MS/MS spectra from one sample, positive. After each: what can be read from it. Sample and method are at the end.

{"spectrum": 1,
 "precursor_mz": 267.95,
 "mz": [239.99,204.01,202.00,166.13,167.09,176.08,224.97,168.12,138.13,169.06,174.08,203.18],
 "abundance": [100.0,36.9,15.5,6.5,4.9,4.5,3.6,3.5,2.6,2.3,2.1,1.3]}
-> Reads as inorganic or metal-containing ion. A better scan would help confirm this. Eluted at 1.8 min. Energy setting: 35.

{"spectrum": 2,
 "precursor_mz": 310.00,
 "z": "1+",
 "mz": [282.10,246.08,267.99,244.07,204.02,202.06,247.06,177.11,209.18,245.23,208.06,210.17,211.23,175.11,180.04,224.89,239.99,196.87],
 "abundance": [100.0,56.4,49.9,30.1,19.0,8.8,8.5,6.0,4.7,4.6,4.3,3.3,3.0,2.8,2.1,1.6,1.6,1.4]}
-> Reads as inorganic or metal-containing ion. A better scan would help confirm this. Eluted at 1.8 min. Energy setting: 35.

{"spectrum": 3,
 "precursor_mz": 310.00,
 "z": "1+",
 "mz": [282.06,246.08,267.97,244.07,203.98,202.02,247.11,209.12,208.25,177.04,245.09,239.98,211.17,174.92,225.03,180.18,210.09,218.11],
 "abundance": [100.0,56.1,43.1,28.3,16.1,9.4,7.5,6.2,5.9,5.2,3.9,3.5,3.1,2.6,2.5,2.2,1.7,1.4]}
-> Reads as inorganic or metal-containing ion. A better scan would help confirm this. Eluted at 1.8 min. Energy setting: 35.

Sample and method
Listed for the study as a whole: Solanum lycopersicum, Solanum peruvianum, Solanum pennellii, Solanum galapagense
Acquired on: LTQ-FT (Thermo Fisher Scientific)
Sample: organism: Solanum pimpinellifolium; tissue: fruit; cultivar: LA1589
Project: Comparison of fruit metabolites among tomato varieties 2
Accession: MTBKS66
